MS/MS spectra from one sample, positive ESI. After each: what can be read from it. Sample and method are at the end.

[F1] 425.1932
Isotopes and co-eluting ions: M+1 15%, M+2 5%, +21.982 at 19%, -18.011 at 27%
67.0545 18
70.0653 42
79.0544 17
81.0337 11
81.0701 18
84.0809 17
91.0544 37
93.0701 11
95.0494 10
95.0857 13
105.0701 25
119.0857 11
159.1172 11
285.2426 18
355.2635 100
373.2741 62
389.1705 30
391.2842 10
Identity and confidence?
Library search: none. No confident formula. Small ions: 159.1172 C12H15+, 119.0857 C9H11+, 105.0701 C8H9+, 95.0857 C7H11+, 95.0494 C6H7O+, 93.0701 C7H9+, 91.0544 C7H7+, 84.0809 C5H10N+, 81.0701 C6H9+, 81.0337 C5H5O+, 79.0544 C6H7+, 70.0653 C4H8N+, 67.0545 C5H7+. Possible markers: 91.0544 (benzyl or tropylium), 84.0809 (lysine or pipecolate immonium), 70.0653 (proline immonium). Retention 5.2 min. Collision energy 53.

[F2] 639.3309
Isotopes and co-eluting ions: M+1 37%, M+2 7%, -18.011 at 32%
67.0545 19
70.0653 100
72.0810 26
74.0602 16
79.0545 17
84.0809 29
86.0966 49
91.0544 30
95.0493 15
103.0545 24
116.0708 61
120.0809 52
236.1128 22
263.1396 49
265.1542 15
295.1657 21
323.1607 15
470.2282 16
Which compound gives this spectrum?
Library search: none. No confident formula. Small ions: 120.0809 C8H10N+, 116.0708 C5H10NO2+, 103.0545 C8H7+, 95.0493 C6H7O+, 91.0544 C7H7+, 86.0966 C5H12N+, 84.0809 C5H10N+, 79.0545 C6H7+, 74.0602 C3H8NO+, 72.0810 C4H10N+, 70.0653 C4H8N+, 67.0545 C5H7+. Possible markers: 120.0809 (phenylalanine immonium), 91.0544 (benzyl or tropylium), 86.0966 (leucine or isoleucine immonium). Retention 5.2 min. Collision energy 53.

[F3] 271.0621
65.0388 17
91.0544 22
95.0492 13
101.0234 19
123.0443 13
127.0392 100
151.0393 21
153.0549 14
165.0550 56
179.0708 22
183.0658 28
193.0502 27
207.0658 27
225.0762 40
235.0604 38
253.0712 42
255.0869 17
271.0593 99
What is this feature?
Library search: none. No confident formula. Small ions: 153.0549 C8H9O3+, 127.0392 C6H7O3+, 123.0443 C7H7O2+, 101.0234 C4H5O3+, 95.0492 C6H7O+, 91.0544 C7H7+, 65.0388 C5H5+. Possible markers: 91.0544 (benzyl or tropylium). The spectrum may be mixed. Retention 5.2 min. Collision energy 53.

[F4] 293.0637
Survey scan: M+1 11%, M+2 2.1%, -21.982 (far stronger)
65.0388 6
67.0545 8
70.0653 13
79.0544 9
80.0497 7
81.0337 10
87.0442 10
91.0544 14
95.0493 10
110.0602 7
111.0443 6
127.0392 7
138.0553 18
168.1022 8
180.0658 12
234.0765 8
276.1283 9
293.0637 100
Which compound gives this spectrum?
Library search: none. No confident formula. Small ions: 138.0553 C7H8NO2+, 127.0392 C6H7O3+, 111.0443 C6H7O2+, 110.0602 C6H8NO+, 95.0493 C6H7O+, 91.0544 C7H7+, 87.0442 C4H7O2+, 81.0337 C5H5O+, 80.0497 C5H6N+, 79.0544 C6H7+, 70.0653 C4H8N+, 67.0545 C5H7+, 65.0388 C5H5+. Possible markers: 91.0544 (benzyl or tropylium), 70.0653 (proline immonium). Retention 5.2 min. Collision energy 53.

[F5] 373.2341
67.0545 100 C5H7+
69.0701 29 C5H9+
70.0653 27 C4H8N+
79.0544 43 C6H7+
81.0701 88 C6H9+
83.0857 27 C6H11+
91.0544 36 C7H7+
95.0857 65 C7H11+
100.1122 25 C6H14N+
109.1014 38 C8H13+
121.1014 27 C9H13+
182.1544 27 C11H20NO+
210.1494 59 C12H20NO2+
245.2267 42
263.2375 56
337.2123 32 C18H29N2O4+
337.2744 36
355.2231 34 C18H31N2O5+
What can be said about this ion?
Tentative composition C18H33N2O6+. This spectrum alone may not be enough to confirm it. The spectrum may be mixed. Retention 5.2 min. Collision energy 53.

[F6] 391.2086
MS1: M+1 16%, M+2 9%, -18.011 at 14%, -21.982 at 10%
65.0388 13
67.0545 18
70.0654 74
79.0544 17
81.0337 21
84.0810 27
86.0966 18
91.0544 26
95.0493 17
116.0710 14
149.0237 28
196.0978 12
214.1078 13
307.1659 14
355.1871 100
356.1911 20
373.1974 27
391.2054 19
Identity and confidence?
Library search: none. Ranked ion formulas (unconfirmed): C17H31N2O8+ (95% of fragment height). Top candidate: [M+H]+ of C17H30N2O8. Under C17H31N2O8+: fragment formulas: 373.1974 C17H29N2O7+, 355.1871 C17H27N2O6+, 307.1659 C16H23N2O4+, 214.1078 C10H16NO4+, 196.0978 C10H14NO3+, 149.0237 C8H5O3+, 116.0710 C5H10NO2+, 95.0493 C6H7O+, 91.0544 C7H7+, 86.0966 C5H12N+, 84.0810 C5H10N+, 81.0337 C5H5O+, 79.0544 C6H7+, 70.0654 C4H8N+, 67.0545 C5H7+, 65.0388 C5H5+. Neutral losses: H2O to 373.1974, 2 H2O to 355.1871. Retention 5.2 min. Collision energy 53.

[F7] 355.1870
67.0545 97 C5H7+
69.0701 29 C5H9+
70.0653 67 C4H8N+
79.0544 56 C6H7+
81.0701 100 C6H9+
84.0810 28 C5H10N+
91.0544 48 C7H7+
93.0700 26 C7H9+
95.0857 74 C7H11+
109.1015 38 C8H13+
178.0867 33 C10H12NO2+
206.0817 30 C11H12NO3+
224.0921 35 C11H14NO4+
245.2268 46
263.2377 43
337.1773 42 C17H25N2O5+
337.2746 30
355.1909 37 precursor
Annotation?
Tentative composition C17H27N2O6+. The spectrum may be mixed. Retention 5.2 min. Collision energy 53.

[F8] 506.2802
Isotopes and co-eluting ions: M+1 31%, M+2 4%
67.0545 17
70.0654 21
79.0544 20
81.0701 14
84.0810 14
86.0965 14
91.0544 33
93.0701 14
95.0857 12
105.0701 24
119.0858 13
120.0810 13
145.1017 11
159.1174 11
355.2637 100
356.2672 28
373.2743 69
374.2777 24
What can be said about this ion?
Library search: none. No confident formula. Small ions: 159.1174 C12H15+, 145.1017 C11H13+, 120.0810 C8H10N+, 119.0858 C9H11+, 105.0701 C8H9+, 95.0857 C7H11+, 93.0701 C7H9+, 91.0544 C7H7+, 86.0965 C5H12N+, 84.0810 C5H10N+, 81.0701 C6H9+, 79.0544 C6H7+, 70.0654 C4H8N+, 67.0545 C5H7+. Possible markers: 91.0544 (benzyl or tropylium), 70.0654 (proline immonium). Retention 5.2 min. Collision energy 53.

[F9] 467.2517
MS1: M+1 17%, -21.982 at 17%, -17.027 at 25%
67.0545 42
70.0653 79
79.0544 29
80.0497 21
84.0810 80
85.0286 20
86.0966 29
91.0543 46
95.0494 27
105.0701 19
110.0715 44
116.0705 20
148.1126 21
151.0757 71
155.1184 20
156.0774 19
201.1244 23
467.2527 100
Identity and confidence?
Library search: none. Ranked ion formulas (unconfirmed): C22H35N4O7+ (100% of fragment height). Small ions: 156.0774 C6H10N3O2+, 155.1184 C8H15N2O+, 151.0757 C9H11O2+, 148.1126 C10H14N+, 116.0705 C5H10NO2+, 110.0715 C5H8N3+, 105.0701 C8H9+, 95.0494 C6H7O+, 91.0543 C7H7+, 86.0966 C5H12N+, 85.0286 C4H5O2+, 84.0810 C5H10N+, 80.0497 C5H6N+, 79.0544 C6H7+, 70.0653 C4H8N+, 67.0545 C5H7+. Possible markers: 110.0715 (histidine immonium), 91.0543 (benzyl or tropylium), 84.0810 (lysine or pipecolate immonium). Retention 5.2 min. Collision energy 53.

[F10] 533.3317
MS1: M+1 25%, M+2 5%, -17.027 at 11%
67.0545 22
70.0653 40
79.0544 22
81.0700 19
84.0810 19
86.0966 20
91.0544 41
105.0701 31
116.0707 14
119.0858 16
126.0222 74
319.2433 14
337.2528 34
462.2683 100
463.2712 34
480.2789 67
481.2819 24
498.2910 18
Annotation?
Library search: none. No confident formula. Small ions: 119.0858 C9H11+, 116.0707 C5H10NO2+, 105.0701 C8H9+, 91.0544 C7H7+, 86.0966 C5H12N+, 84.0810 C5H10N+, 81.0700 C6H9+, 79.0544 C6H7+, 70.0653 C4H8N+, 67.0545 C5H7+. Possible markers: 91.0544 (benzyl or tropylium), 86.0966 (leucine or isoleucine immonium), 84.0810 (lysine or pipecolate immonium). Retention 5.2 min. Collision energy 53.

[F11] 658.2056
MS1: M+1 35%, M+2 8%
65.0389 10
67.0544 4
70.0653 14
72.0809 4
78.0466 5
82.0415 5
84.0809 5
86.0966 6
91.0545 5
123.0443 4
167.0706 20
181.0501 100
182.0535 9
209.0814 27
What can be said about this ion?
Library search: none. No confident formula. Small ions: 167.0706 C9H11O3+, 91.0545 C7H7+, 86.0966 C5H12N+, 70.0653 C4H8N+, 65.0389 C5H5+. Retention 5.2 min. Collision energy 53.

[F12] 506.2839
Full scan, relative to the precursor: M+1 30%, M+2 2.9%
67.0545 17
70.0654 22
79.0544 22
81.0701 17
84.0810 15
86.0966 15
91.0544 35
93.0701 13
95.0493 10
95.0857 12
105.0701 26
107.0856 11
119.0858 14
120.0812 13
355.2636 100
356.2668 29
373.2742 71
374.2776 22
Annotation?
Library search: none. No confident formula. Small ions: 120.0812 C8H10N+, 119.0858 C9H11+, 107.0856 C8H11+, 105.0701 C8H9+, 95.0857 C7H11+, 95.0493 C6H7O+, 93.0701 C7H9+, 91.0544 C7H7+, 86.0966 C5H12N+, 84.0810 C5H10N+, 81.0701 C6H9+, 79.0544 C6H7+, 70.0654 C4H8N+, 67.0545 C5H7+. Possible markers: 91.0544 (benzyl or tropylium), 70.0654 (proline immonium). Retention 5.2 min. Collision energy 53.

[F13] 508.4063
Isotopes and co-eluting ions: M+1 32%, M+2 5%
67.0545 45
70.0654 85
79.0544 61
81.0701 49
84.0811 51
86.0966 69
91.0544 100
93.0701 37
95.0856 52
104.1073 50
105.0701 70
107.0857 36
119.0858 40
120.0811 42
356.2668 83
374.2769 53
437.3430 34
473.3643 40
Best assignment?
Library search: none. No confident formula. Small ions: 120.0811 C8H10N+, 119.0858 C9H11+, 107.0857 C8H11+, 105.0701 C8H9+, 104.1073 C5H14NO+, 95.0856 C7H11+, 93.0701 C7H9+, 91.0544 C7H7+, 86.0966 C5H12N+, 84.0811 C5H10N+, 81.0701 C6H9+, 79.0544 C6H7+, 70.0654 C4H8N+, 67.0545 C5H7+. Possible markers: 120.0811 (phenylalanine immonium), 104.1073 (choline), 91.0544 (benzyl or tropylium). Retention 5.2 min. Collision energy 53.

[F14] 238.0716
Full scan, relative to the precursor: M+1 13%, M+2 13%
68.0497 36 C4H6N+
79.0544 11 C6H7+
81.0336 9 C5H5O+
84.0445 28 C4H6NO+
91.0544 8 C7H7+
95.0493 7 C6H7O+
103.0544 7 C8H7+
107.0493 7 C7H7O+
114.0552 49 C5H8NO2+
120.0810 26 C8H10N+
142.0502 100 C6H8NO3+
143.0539 7
164.0709 18 C9H10NO2+
170.0452 8 C7H8NO4+
175.1235 17
192.0660 9 C10H10NO3+
221.1290 47
238.0712 17 precursor
What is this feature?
[M+H]+ of C11H11NO5; a weak lead is O=C(CN1C(=O)CCC1C(=O)O)c1ccco1 or something close to it. Likely class: Carboxylic acids and derivatives. Retention 5.3 min. Collision energy 53.
Chance of each structure for C11H11NO5 [M+H]+: 35% O=C(CN1C(=O)CCC1C(=O)O)c1ccco1; 4% C#CCC(C(=O)O)N1C(=O)C2CCC(O2)C1=O; 3% N-(carboxycarbonyl)-phenylalanine, O=C(O)C(=O)NC(Cc1ccccc1)C(=O)O; 58% none of these

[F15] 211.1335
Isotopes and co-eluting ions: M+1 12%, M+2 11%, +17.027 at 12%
58.0654 29
67.0544 26 C5H7+
69.0701 21 C5H9+
79.0544 27 C6H7+
81.0336 19 C5H5O+
81.0700 22 C6H9+
90.0915 30
91.0544 37 C7H7+
93.0700 18 C7H9+
96.0445 53
105.0700 28 C8H9+
123.0112 20
133.1014 100 C10H13+
147.1172 25 C11H15+
151.1121 60 C10H15O+
155.0706 20 C8H11O3+
193.1227 33 C12H17O2+
211.1335 32 precursor
Annotation?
Tentatively Jasmonic acid, CCC=CCC1C(=O)CCC1CC(=O)O (C12H18O3, [M+H]+). Retention 5.3 min. Collision energy 53.
Chance of each structure for C12H18O3 [M+H]+: 61% Jasmonic acid, CCC=CCC1C(=O)CCC1CC(=O)O; 39% none of these

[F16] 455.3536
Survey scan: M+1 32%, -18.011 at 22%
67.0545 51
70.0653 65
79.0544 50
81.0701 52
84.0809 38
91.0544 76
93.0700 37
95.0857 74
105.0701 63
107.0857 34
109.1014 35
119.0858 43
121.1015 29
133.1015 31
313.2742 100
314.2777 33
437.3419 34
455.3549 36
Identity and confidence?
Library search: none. No confident formula. Neutral losses: H2O to 437.3419. Small ions: 133.1015 C10H13+, 121.1015 C9H13+, 119.0858 C9H11+, 109.1014 C8H13+, 107.0857 C8H11+, 105.0701 C8H9+, 95.0857 C7H11+, 93.0700 C7H9+, 91.0544 C7H7+, 84.0809 C5H10N+, 81.0701 C6H9+, 79.0544 C6H7+, 70.0653 C4H8N+, 67.0545 C5H7+. Possible markers: 91.0544 (benzyl or tropylium), 84.0809 (lysine or pipecolate immonium), 70.0653 (proline immonium). Retention 5.3 min. Collision energy 53.

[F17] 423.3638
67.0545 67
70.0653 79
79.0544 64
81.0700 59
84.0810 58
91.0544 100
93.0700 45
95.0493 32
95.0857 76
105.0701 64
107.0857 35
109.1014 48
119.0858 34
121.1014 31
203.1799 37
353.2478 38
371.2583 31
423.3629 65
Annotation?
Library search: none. No confident formula. Small ions: 121.1014 C9H13+, 119.0858 C9H11+, 109.1014 C8H13+, 107.0857 C8H11+, 105.0701 C8H9+, 95.0857 C7H11+, 95.0493 C6H7O+, 93.0700 C7H9+, 91.0544 C7H7+, 84.0810 C5H10N+, 81.0700 C6H9+, 79.0544 C6H7+, 70.0653 C4H8N+, 67.0545 C5H7+. Possible markers: 91.0544 (benzyl or tropylium), 84.0810 (lysine or pipecolate immonium), 70.0653 (proline immonium). The spectrum may be mixed. Retention 5.3 min. Collision energy 53.

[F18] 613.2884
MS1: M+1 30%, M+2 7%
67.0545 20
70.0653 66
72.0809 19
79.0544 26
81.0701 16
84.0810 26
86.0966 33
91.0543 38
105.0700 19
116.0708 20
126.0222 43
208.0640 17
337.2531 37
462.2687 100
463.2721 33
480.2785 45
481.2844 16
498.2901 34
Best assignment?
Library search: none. No confident formula. Small ions: 116.0708 C5H10NO2+, 105.0700 C8H9+, 91.0543 C7H7+, 86.0966 C5H12N+, 84.0810 C5H10N+, 81.0701 C6H9+, 79.0544 C6H7+, 72.0809 C4H10N+, 70.0653 C4H8N+, 67.0545 C5H7+. Possible markers: 91.0543 (benzyl or tropylium), 86.0966 (leucine or isoleucine immonium), 84.0810 (lysine or pipecolate immonium). Retention 5.3 min. Collision energy 53.

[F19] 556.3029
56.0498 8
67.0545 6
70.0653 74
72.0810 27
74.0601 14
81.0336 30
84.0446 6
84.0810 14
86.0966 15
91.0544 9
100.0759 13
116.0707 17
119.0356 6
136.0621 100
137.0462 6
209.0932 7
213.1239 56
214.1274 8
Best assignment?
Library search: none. No confident formula. Small ions: 137.0462 C5H5N4O+, 136.0621 C5H6N5+, 119.0356 C5H3N4+, 116.0707 C5H10NO2+, 100.0759 C5H10NO+, 91.0544 C7H7+, 86.0966 C5H12N+, 84.0810 C5H10N+, 84.0446 C4H6NO+, 81.0336 C5H5O+, 74.0601 C3H8NO+, 72.0810 C4H10N+, 70.0653 C4H8N+, 67.0545 C5H7+, 56.0498 C3H6N+. Possible markers: 136.0621 (protonated adenine), 86.0966 (leucine or isoleucine immonium), 70.0653 (proline immonium). The spectrum may be mixed. Retention 5.3 min. Collision energy 53.

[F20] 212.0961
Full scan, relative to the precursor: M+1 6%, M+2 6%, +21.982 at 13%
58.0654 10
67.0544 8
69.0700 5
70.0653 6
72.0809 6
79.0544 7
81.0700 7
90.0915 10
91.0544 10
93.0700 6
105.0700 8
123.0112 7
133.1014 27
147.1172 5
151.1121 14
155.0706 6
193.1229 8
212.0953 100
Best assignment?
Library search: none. No confident formula. Small ions: 151.1121 C10H15O+, 147.1172 C11H15+, 133.1014 C10H13+, 105.0700 C8H9+, 93.0700 C7H9+, 91.0544 C7H7+, 90.0915 C4H12NO+, 81.0700 C6H9+, 79.0544 C6H7+, 72.0809 C4H10N+, 70.0653 C4H8N+, 69.0700 C5H9+, 67.0544 C5H7+, 58.0654 C3H8N+. Possible markers: 91.0544 (benzyl or tropylium), 70.0653 (proline immonium). Retention 5.3 min. Collision energy 53.

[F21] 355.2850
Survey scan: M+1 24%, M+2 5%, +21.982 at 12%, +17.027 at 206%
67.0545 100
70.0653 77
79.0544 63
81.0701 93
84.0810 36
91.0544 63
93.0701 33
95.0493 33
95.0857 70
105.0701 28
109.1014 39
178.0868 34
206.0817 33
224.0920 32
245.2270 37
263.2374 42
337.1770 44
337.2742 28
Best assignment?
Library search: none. No confident formula. Neutral losses: H2O to 337.2742. Small ions: 109.1014 C8H13+, 105.0701 C8H9+, 95.0857 C7H11+, 95.0493 C6H7O+, 93.0701 C7H9+, 91.0544 C7H7+, 84.0810 C5H10N+, 81.0701 C6H9+, 79.0544 C6H7+, 70.0653 C4H8N+, 67.0545 C5H7+. Possible markers: 91.0544 (benzyl or tropylium), 84.0810 (lysine or pipecolate immonium), 70.0653 (proline immonium). Retention 5.4 min. Collision energy 53.

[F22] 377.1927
67.0545 29 C5H7+
70.0654 78 C4H8N+
74.0603 15 C3H8NO+
79.0545 24 C6H7+
80.0498 16 C5H6N+
81.0337 30 C5H5O+
81.0701 15 C6H9+
84.0810 69 C5H10N+
86.0966 21 C5H12N+
91.0544 31 C7H7+
95.0494 22 C6H7O+
116.0708 15 C5H10NO2+
130.0656 15 C9H8N+
130.0866 17 C6H12NO2+
206.0818 16 C11H12NO3+
341.1713 100 C16H25N2O6+
342.1748 21
359.1834 36
Identity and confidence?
Tentative composition C16H29N2O8+. This spectrum alone may not be enough to confirm it. The spectrum may be mixed. Retention 5.4 min. Collision energy 53.

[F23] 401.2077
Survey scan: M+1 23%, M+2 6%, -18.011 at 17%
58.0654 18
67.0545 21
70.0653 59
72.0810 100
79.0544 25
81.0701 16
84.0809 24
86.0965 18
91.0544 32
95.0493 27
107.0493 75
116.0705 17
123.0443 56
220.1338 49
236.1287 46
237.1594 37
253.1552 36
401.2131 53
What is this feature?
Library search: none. Ranked ion formulas (unconfirmed): C22H29N2O5+ (100% of fragment height). Top candidate: [M+H]+ of C22H28N2O5. Under C22H29N2O5+: fragment formulas: 253.1552 C13H21N2O3+, 237.1594 C13H21N2O2+, 236.1287 C13H18NO3+, 220.1338 C13H18NO2+, 123.0443 C7H7O2+, 116.0705 C5H10NO2+, 107.0493 C7H7O+, 95.0493 C6H7O+, 91.0544 C7H7+, 86.0965 C5H12N+, 84.0809 C5H10N+, 81.0701 C6H9+, 79.0544 C6H7+, 72.0810 C4H10N+, 70.0653 C4H8N+, 67.0545 C5H7+, 58.0654 C3H8N+. Retention 5.4 min. Collision energy 53.

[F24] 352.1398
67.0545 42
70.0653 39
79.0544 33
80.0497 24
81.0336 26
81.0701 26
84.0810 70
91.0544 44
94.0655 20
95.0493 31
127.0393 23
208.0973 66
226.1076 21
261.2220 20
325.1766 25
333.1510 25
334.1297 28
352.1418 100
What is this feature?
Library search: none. Ranked ion formulas (unconfirmed): C17H22NO7+ (83% of fragment height). Top candidate: [M+H]+ of C17H21NO7. Under C17H22NO7+: fragments: 334.1297 C17H20NO6+, 226.1076 C11H16NO4+, 208.0973 C11H14NO3+, 127.0393 C6H7O3+, 95.0493 C6H7O+, 94.0655 C6H8N+, 91.0544 C7H7+, 84.0810 C5H10N+, 81.0701 C6H9+, 81.0336 C5H5O+, 80.0497 C5H6N+, 79.0544 C6H7+, 70.0653 C4H8N+, 67.0545 C5H7+. Neutral losses: H2O to 334.1297. The spectrum may be mixed. Retention 5.4 min. Collision energy 53.

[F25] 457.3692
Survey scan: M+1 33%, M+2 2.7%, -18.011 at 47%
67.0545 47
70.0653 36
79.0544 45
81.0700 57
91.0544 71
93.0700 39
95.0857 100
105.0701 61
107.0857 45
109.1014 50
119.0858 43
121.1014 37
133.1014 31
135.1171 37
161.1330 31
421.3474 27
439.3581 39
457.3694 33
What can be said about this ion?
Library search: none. No confident formula. Neutral losses: H2O to 439.3581, 2 H2O to 421.3474. Small ions: 161.1330 C12H17+, 135.1171 C10H15+, 133.1014 C10H13+, 121.1014 C9H13+, 119.0858 C9H11+, 109.1014 C8H13+, 107.0857 C8H11+, 105.0701 C8H9+, 95.0857 C7H11+, 93.0700 C7H9+, 91.0544 C7H7+, 81.0700 C6H9+, 79.0544 C6H7+, 70.0653 C4H8N+, 67.0545 C5H7+. Possible markers: 91.0544 (benzyl or tropylium), 70.0653 (proline immonium). Retention 5.4 min. Collision energy 53.

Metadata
Organism listed for the study: Mus musculus
MS platform: Thermo Q Exactive Orbitrap
This injection: material: Feces; chromatography: HILIC; Merck SeQuant ZIC-pHILIC (150 x 2.1mm,5um)
Project: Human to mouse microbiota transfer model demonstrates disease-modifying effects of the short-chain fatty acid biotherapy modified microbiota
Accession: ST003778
